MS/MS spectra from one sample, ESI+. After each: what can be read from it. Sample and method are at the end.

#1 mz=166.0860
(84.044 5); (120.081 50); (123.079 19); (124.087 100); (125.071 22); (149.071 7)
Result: Likely Phenylalanine, NC(Cc1ccccc1)C(=O)O (C9H11NO2, [M+H]+). The spectrum may be mixed. Retention time: 1542 s. Collision energy 40.

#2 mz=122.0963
(56.050 49) (C3H6N+ (C5H6 lost)); (57.034 20); (73.040 5); (74.060 6); (81.045 9); (104.071 100); (105.037 22); (105.070 94) (C8H9+ (NH3 lost)); (108.983 5); (122.096 46) (C8H12N+ (precursor))
Result: Ion formula C8H12N+; adduct and structure open. (p = 0.99) The spectrum may be mixed. Retention time: 1542 s. Collision energy 40.
Possible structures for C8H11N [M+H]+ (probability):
  Phenethylamine, NCCc1ccccc1, p=26%
  other, p=74%

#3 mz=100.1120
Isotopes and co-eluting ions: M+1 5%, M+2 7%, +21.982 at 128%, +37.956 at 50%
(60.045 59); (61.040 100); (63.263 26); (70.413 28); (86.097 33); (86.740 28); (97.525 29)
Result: Tentative composition C6H14N+. Much of the strong signal is not assigned to this ion. Retention time: 1538 s. Collision energy 40.

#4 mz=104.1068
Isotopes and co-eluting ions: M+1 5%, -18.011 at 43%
(58.065 7) (C3H8N+ (C2H6O lost)); (59.073 1); (60.081 18) (C3H10N+ (C2H4O lost)); (87.044 1); (104.107 100) (C5H14NO+ (precursor))
Result: [M]+ of C5H14NO; a weak lead is Choline, C[N+](C)(C)CCO or something close to it. Class: Organonitrogen compounds. (p = 0.62). Retention time: 1542 s. Collision energy 40.
Possible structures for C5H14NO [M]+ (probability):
  Choline, C[N+](C)(C)CCO, p=47%
  other, p=53%

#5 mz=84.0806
(52.273 3); (56.050 20) (C3H6N+ (C2H4 lost)); (63.928 3); (84.081 100) (C5H10N+ (precursor))
Result: Ion formula C5H10N+; adduct and structure open. This scan alone may not settle the call. (p = 0.98) The spectrum may be mixed. Retention time: 1541 s. Collision energy 40.

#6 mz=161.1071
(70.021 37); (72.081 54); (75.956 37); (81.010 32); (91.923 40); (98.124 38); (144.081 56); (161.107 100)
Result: Tentative composition C10H13N2+. The spectrum may be mixed. Retention time: 1539 s. Collision energy 40.

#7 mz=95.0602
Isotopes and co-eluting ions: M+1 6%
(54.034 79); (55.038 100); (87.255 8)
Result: Ion formula C5H7N2+; adduct and structure open. Much of the strong signal is not assigned to this ion. Retention time: 1541 s. Collision energy 40.

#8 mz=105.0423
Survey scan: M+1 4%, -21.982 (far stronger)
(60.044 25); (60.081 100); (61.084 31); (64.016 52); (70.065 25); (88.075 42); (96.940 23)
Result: Ion formula C4H6N2Na+; adduct and structure open. This ion alone may not settle the call. Retention time: 1538 s. Collision energy 40.

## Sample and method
Organism or sample type: Mus musculus
Instrument: Thermo Q Exactive Orbitrap
Material: T cells
Extract: 80% methanol
Sample: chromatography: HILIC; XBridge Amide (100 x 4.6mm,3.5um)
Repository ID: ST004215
